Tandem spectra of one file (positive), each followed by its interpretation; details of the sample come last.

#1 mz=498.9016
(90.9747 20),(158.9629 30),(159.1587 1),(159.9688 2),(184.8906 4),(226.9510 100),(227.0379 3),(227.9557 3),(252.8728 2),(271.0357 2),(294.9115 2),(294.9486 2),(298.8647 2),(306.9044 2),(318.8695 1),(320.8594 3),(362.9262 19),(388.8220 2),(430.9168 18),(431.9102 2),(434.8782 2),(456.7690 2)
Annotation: Likely inorganic or metal-containing ion. tR 878 s.

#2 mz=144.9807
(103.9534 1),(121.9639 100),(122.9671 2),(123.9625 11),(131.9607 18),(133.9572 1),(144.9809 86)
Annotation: Likely inorganic or metal-containing ion. tR 832 s.

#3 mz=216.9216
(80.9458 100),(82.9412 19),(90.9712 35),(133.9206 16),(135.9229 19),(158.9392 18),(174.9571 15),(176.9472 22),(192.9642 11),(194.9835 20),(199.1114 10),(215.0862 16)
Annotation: Likely inorganic or metal-containing ion. tR 857 s.

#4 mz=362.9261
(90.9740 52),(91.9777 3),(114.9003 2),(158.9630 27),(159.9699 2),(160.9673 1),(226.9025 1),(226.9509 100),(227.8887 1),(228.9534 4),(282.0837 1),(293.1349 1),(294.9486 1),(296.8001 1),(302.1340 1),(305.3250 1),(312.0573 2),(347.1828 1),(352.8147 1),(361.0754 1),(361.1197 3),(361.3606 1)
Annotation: Likely inorganic or metal-containing ion. tR 877 s.

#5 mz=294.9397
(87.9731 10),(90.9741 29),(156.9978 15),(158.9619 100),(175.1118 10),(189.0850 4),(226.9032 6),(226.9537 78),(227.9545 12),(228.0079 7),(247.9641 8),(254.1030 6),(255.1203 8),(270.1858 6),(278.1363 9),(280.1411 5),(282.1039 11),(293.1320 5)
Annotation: Reads as salt cluster ion (C4O4F6Na3+). tR 871 s.

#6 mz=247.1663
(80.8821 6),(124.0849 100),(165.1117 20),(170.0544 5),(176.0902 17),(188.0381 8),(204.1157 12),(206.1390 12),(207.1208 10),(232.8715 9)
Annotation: Tentative composition C12H19N6+. A better scan would help confirm this. Much of the strong signal is not assigned to this ion. tR 821 s.

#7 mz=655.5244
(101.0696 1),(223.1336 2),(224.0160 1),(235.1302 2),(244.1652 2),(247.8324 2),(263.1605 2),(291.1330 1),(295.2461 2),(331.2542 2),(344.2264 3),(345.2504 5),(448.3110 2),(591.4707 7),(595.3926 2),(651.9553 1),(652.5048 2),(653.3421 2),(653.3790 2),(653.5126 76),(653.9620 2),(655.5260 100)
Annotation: Tentative composition C40H72NaO5+. A better scan would help confirm this. tR 869 s.

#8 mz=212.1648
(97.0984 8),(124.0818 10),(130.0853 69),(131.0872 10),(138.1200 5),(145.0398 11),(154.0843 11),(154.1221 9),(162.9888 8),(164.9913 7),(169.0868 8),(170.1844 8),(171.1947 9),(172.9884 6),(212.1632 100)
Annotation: Tentative composition C12H22NO2+. tR 876 s.

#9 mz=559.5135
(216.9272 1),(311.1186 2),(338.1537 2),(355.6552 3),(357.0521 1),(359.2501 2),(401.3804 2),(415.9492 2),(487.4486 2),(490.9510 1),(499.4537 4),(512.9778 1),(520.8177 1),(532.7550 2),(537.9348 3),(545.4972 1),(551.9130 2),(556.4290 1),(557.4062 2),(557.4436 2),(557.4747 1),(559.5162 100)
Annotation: Tentative composition C34H68N2NaO2+. This ion alone may not settle the call. tR 865 s.

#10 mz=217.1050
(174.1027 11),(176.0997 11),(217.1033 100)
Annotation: Likely inorganic or metal-containing ion. A better scan would help confirm this. tR 824 s.

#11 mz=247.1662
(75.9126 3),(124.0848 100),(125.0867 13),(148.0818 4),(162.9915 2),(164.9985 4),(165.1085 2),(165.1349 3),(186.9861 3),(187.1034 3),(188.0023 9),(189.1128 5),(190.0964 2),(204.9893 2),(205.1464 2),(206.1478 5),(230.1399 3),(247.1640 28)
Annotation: Ion formula C12H19N6+; adduct and structure open. A better scan would help confirm this. Much of the strong signal is not assigned to this ion. tR 877 s.

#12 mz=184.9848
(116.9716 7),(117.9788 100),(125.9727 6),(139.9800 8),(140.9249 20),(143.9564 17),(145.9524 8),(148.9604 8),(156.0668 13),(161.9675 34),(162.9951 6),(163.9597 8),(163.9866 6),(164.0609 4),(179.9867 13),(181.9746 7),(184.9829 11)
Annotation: Likely inorganic or metal-containing ion. tR 833 s.

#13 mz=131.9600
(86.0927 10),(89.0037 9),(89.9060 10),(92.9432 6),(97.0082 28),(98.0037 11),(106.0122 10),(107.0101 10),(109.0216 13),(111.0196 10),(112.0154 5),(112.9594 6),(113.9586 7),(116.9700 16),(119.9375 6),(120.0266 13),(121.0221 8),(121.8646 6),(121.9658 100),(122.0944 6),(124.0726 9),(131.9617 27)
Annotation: Likely inorganic or metal-containing ion. A better scan would help confirm this. tR 881 s.

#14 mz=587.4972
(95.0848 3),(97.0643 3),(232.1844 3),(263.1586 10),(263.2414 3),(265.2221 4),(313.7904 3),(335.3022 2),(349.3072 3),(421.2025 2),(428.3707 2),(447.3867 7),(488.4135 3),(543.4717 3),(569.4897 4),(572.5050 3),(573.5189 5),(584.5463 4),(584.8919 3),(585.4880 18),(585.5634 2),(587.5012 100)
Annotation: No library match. Formula: undetermined. By mass alone: 95.0848 C7H11+. tR 864 s.

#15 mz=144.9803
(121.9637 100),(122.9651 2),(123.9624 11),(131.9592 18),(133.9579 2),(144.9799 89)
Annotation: Likely inorganic or metal-containing ion. tR 868 s.

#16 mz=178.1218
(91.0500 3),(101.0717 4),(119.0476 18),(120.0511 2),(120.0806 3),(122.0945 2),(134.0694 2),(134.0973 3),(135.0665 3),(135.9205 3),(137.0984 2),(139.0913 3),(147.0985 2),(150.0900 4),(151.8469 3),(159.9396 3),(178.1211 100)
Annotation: Ion formula C11H16NO+; adduct and structure open. A better scan would help confirm this. tR 877 s.

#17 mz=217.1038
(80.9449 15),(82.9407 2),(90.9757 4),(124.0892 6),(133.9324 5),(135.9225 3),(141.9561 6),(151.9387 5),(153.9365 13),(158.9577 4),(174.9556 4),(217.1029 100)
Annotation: Likely inorganic or metal-containing ion. tR 858 s.

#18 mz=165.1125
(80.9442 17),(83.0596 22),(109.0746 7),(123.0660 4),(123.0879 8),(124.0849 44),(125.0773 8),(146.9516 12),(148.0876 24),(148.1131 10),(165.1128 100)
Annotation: Ion formula C8H13N4+; adduct and structure open. A better scan would help confirm this. tR 871 s.

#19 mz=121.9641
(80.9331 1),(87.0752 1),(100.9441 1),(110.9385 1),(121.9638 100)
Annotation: Likely inorganic or metal-containing ion. tR 873 s.

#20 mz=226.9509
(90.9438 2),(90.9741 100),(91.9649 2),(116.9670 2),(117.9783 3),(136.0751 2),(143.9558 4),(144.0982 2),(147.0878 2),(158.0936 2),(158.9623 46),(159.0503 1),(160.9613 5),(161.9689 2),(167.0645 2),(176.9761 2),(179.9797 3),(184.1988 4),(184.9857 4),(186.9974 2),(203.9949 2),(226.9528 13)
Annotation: Likely inorganic or metal-containing ion. tR 877 s.

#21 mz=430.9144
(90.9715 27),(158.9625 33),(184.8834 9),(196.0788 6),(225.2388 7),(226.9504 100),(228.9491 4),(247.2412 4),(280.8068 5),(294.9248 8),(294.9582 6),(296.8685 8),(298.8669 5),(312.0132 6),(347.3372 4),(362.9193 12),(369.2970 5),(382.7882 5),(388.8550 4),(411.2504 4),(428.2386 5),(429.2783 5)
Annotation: Likely inorganic or metal-containing ion. tR 880 s.

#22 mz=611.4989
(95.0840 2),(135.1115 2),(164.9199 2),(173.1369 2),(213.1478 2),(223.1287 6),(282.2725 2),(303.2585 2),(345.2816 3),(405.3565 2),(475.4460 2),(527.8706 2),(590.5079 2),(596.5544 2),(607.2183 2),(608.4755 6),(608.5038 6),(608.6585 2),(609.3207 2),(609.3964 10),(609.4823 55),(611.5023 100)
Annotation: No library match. Ranked ion formulas (unconfirmed): C35H67N2O6+, score 0.15. tR 845 s.

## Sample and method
Organism: Mus musculus
MS platform: maXis
Preparation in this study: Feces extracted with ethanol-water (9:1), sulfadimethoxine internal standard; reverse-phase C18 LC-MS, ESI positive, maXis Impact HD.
Genotype: Iga knockout
Antibiotics: none
Material: feces
Method: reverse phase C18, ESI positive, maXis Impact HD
Time: 11 months
Health: NASH, HCC, no IgA
Strain: C57Bl/6
Extract: ethanol-water (9:1)
Treatment: high-fat diet
Study: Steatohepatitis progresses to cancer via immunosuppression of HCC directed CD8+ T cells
